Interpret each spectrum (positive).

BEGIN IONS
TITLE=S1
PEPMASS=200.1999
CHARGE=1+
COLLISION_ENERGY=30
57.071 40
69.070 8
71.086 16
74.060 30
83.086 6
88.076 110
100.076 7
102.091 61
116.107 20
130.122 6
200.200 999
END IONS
[M+H]+ of C12H25NO; probably Dodecanamide, CCCCCCCCCCCC(N)=O or a near isomer. Class: Fatty Acyls. It comes off at 12.2 min.
Peak formulas, by exact mass: 57.071 C4H9+; 69.070 C5H9+; 71.086 C5H11+; 74.060 C3H8NO+; 83.086 C6H11+; 88.076 C4H10NO+; 100.076 C5H10NO+; 102.091 C5H12NO+ loss of C7H14; 116.107 C6H14NO+ loss of C6H12; 130.122 C7H16NO+ loss of C5H10; 200.200 C12H26NO+ precursor
Ranked candidates for C12H25NO [M+H]+: Dodecanamide, CCCCCCCCCCCC(N)=O, p=0.76; not listed, p=0.24

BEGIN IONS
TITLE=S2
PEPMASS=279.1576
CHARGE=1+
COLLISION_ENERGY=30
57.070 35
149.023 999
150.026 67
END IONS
[M+H]+ of C16H22O4; a weak lead is Dibutyl phthalate, CCCCOC(=O)c1ccccc1C(=O)OCCCC or something close to it. Class: Benzene and substituted derivatives. It comes off at 12.5 min.
Peak formulas, by exact mass: 149.023 C8H5O3+
Ranked candidates for C16H22O4 [M+H]+: Dibutyl phthalate, CCCCOC(=O)c1ccccc1C(=O)OCCCC, p=0.55; Diisobutyl phthalate, CC(C)COC(=O)c1ccccc1C(=O)OCC(C)C, p=0.11; not listed, p=0.34

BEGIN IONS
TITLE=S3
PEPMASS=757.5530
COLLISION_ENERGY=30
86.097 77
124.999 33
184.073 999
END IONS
Probably PC 34:3, C42H78NO8P, as [M+H]+. The selected precursor is its M+1 isotope peak. It comes off at 12.2 min.

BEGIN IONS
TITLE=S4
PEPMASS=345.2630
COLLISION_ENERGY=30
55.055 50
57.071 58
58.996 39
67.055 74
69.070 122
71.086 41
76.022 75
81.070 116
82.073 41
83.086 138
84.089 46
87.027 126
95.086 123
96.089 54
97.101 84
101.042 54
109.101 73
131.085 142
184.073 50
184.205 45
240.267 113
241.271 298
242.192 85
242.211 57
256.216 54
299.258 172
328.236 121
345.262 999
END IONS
Likely formula C19H37NO2S ([M+H]+, ion C19H38NO2S+). The selected precursor is its M+1 isotope peak. It comes off at 12.3 min.

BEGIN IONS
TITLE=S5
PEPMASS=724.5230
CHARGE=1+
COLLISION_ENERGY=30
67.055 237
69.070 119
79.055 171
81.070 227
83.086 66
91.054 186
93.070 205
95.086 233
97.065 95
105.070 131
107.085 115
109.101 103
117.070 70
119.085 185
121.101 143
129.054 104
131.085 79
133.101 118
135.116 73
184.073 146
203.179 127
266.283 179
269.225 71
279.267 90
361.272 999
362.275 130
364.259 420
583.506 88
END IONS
Composition C41H75NO7P+; not identified further. Class: Glycerophospholipids. It comes off at 12.2 min.
Peak formulas, by exact mass: 67.055 C5H7+; 69.070 C5H9+; 79.055 C6H7+; 81.070 C6H9+; 83.086 C6H11+; 91.054 C7H7+; 93.070 C7H9+; 95.086 C7H11+; 97.065 C6H9O+; 105.070 C8H9+; 107.085 C8H11+; 109.101 C8H13+; 117.070 C9H9+; 119.085 C9H11+; 121.101 C9H13+; 129.054 C6H9O3+; 131.085 C10H11+; 133.101 C10H13+; 135.116 C10H15+; 184.073 C5H15NO4P+; 203.179 C15H23+; 364.259 C22H36O4+•; 583.506 C39H67O3+

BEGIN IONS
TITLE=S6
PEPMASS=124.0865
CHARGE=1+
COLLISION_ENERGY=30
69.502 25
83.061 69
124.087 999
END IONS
Composition C6H10N3+; not identified further. A better scan would help confirm this. It comes off at 12.4 min.
Peak formulas, by exact mass: 83.061 C4H7N2+ loss of C2H3N; 124.087 C6H10N3+ precursor

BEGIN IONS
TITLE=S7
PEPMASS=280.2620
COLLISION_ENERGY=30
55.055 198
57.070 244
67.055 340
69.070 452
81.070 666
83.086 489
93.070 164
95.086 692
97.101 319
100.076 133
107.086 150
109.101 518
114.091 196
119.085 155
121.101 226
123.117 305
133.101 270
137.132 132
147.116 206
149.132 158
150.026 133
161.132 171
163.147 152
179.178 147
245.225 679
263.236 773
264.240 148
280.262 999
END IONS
Composition C18H34NO+; not identified further. Class: Fatty Acyls. It comes off at 12.1 min.
Peak formulas, by exact mass: 55.055 C4H7+; 57.070 C4H9+; 67.055 C5H7+; 69.070 C5H9+; 81.070 C6H9+; 83.086 C6H11+; 93.070 C7H9+; 95.086 C7H11+; 97.101 C7H13+; 100.076 C5H10NO+; 107.086 C8H11+; 109.101 C8H13+; 114.091 C6H12NO+; 119.085 C9H11+; 121.101 C9H13+; 123.117 C9H15+; 133.101 C10H13+; 137.132 C10H17+; 147.116 C11H15+; 149.132 C11H17+; 163.147 C12H19+; 179.178 C13H23+; 245.225 C18H29+ loss of H2O + NH3; 263.236 C18H31O+ loss of NH3; 280.262 C18H34NO+ precursor

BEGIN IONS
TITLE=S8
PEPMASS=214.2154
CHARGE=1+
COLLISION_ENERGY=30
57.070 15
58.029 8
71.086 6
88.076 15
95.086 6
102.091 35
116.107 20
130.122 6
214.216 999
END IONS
[M+H]+ of C13H27NO; a weak lead is N-methyldodecanamide, CCCCCCCCCCCC(=O)NC or something close to it. Class: Fatty Acyls. It comes off at 12.4 min.
Peak formulas, by exact mass: 57.070 C4H9+; 58.029 C2H4NO+; 71.086 C5H11+; 88.076 C4H10NO+; 95.086 C7H11+; 102.091 C5H12NO+; 116.107 C6H14NO+ loss of C7H14; 130.122 C7H16NO+ loss of C6H12; 214.216 C13H28NO+ precursor
Ranked candidates for C13H27NO [M+H]+: N-methyldodecanamide, CCCCCCCCCCCC(=O)NC, p=0.54; Tridecanamide, CCCCCCCCCCCCC(N)=O, p=0.09; not listed, p=0.37

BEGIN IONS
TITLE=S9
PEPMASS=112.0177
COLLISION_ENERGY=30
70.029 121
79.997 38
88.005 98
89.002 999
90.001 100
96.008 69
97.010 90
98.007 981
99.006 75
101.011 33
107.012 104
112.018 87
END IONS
No confident formula. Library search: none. It comes off at 12.2 min.

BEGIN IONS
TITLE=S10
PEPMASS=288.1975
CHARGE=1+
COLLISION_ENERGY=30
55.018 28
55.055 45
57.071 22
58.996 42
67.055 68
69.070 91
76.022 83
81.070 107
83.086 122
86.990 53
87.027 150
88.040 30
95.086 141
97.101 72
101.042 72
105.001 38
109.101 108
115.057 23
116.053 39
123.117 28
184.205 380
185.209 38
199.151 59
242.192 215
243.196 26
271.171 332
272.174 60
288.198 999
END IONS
[M+H]+ of C15H29NO2S; a weak lead is 2-undecyl-1,3-thiazolidine-4-carboxylic Acid, CCCCCCCCCCCC1NC(C(=O)O)CS1 or something close to it. Class: Carboxylic acids and derivatives. It comes off at 12.2 min.
Peak formulas, by exact mass: 55.018 C3H3O+; 55.055 C4H7+; 57.071 C4H9+; 58.996 C2H3S+; 67.055 C5H7+; 69.070 C5H9+; 76.022 C2H6NS+; 81.070 C6H9+; 83.086 C6H11+; 86.990 C3H3OS+; 87.027 C4H7S+; 88.040 C3H6NO2+; 95.086 C7H11+; 97.101 C7H13+; 101.042 C5H9S+; 105.001 C3H5O2S+; 109.101 C8H13+; 115.057 C6H11S+; 116.053 C5H10NS+; 123.117 C9H15+; 184.205 C12H26N+; 199.151 C12H23S+ loss of C3H7NO2; 242.192 C14H28NS+ loss of CH2O2; 271.171 C15H27O2S+ loss of NH3; 288.198 C15H30NO2S+ precursor
Ranked candidates for C15H29NO2S [M+H]+: 2-undecyl-1,3-thiazolidine-4-carboxylic Acid, CCCCCCCCCCCC1NC(C(=O)O)CS1, p=0.58; 2-undecan-2-yl-1,3-thiazolidine-4-carboxylic acid, CCCCCCCCCC(C)C1NC(C(=O)O)CS1, p=0.10; not listed, p=0.32

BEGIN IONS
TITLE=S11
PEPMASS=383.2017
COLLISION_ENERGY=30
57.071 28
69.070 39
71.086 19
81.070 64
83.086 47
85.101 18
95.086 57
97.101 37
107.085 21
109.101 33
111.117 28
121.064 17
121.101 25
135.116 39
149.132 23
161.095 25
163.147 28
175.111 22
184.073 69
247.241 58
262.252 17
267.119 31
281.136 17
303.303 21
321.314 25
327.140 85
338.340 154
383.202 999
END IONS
Mass differences fit C4H8 to 327.140. Small ions: 149.132 C11H17+, 135.116 C10H15+, 121.101 C9H13+, 121.064 C8H9O+, 111.117 C8H15+, 109.101 C8H13+, 107.085 C8H11+, 97.101 C7H13+, 95.086 C7H11+, 85.101 C6H13+, 83.086 C6H11+, 81.070 C6H9+, 71.086 C5H11+, 69.070 C5H9+. No confident formula. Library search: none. It comes off at 12.5 min.

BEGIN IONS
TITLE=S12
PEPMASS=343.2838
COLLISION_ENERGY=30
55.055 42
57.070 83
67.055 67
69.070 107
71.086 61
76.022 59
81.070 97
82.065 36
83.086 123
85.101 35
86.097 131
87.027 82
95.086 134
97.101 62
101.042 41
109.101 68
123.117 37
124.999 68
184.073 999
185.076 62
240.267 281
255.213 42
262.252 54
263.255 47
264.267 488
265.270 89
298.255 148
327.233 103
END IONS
Reads as multiply charged ion. Another ion of the same compound would help confirm this. It comes off at 12.2 min.

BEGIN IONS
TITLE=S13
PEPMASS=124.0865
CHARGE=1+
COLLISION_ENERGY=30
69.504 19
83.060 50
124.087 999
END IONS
Composition C6H10N3+; not identified further. A better scan would help confirm this. It comes off at 12.3 min.
Peak formulas, by exact mass: 83.060 C4H7N2+ loss of C2H3N; 124.087 C6H10N3+ precursor

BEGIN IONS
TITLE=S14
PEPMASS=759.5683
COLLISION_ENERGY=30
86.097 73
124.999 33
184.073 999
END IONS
A weak lead: PC 34:2, C42H80NO8P, [M+H]+. The selected precursor is its M+1 isotope peak. It comes off at 12.2 min.

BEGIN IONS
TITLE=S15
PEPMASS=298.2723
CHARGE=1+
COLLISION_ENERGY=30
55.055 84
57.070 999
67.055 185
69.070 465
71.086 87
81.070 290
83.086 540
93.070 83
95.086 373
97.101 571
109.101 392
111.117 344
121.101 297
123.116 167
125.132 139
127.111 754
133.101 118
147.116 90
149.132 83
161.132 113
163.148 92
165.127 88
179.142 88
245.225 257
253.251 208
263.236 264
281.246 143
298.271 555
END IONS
Mass differences fit NH3 to 281.246, H2O + NH3 to 263.236, CH3NO to 253.251. Small ions: 127.111 C8H15O+, 125.132 C9H17+, 123.116 C9H15+, 111.117 C8H15+, 109.101 C8H13+, 97.101 C7H13+, 95.086 C7H11+, 93.070 C7H9+, 83.086 C6H11+, 81.070 C6H9+, 71.086 C5H11+, 69.070 C5H9+, 67.055 C5H7+. No confident formula. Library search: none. It comes off at 12.4 min.

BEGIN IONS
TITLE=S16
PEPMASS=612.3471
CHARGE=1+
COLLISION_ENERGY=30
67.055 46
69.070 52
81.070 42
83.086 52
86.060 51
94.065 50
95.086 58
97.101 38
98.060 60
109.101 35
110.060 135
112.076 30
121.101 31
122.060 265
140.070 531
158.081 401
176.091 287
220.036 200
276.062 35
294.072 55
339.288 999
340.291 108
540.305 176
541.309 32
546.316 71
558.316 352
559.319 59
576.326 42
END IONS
Mass differences fit 3 H2O to 558.316. Small ions: 122.060 C7H8NO+, 110.060 C6H8NO+, 98.060 C5H8NO+, 95.086 C7H11+, 94.065 C6H8N+, 86.060 C4H8NO+, 83.086 C6H11+, 69.070 C5H9+. Formula candidates: C33H51NNaO8+ 0.30; C30H50N3O10+ 0.11. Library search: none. It comes off at 12.4 min.

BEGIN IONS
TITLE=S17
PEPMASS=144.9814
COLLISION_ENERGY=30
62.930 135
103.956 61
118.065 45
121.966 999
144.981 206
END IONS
Reads as inorganic or metal-containing ion. It comes off at 12.4 min.

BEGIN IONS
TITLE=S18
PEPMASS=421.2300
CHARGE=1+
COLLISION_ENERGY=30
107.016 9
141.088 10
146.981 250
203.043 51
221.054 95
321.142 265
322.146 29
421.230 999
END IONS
Likely formula C18H39O7P ([M+Na]+, ion C18H39NaO7P+). Class: Organic phosphoric acids and derivatives. It comes off at 12.4 min.
Peak formulas, by exact mass: 146.981 C2H5NaO4P+; 203.043 C6H13NaO4P+; 221.054 C6H15NaO5P+; 421.230 C18H39NaO7P+ precursor
Ranked candidates for C18H39O7P [M+Na]+: Tri(butoxyethyl)phosphate, CCCCOCCOP(=O)(OCCOCCCC)OCCOCCCC, p=0.17; not listed, p=0.83

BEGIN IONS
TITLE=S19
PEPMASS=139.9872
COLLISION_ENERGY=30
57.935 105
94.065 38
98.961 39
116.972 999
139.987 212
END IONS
Reads as inorganic or metal-containing ion. It comes off at 12.1 min.

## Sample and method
Organism: Homo sapiens
Genotype: SIRT3 knockdown (shSIRT3)
Material: colorectal cancer cells
Strain: RKO
Time: 72 h pyruvate deprivation
Treatment: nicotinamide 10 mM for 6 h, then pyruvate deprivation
Method: positive mode, HSS T3 reversed phase
Project: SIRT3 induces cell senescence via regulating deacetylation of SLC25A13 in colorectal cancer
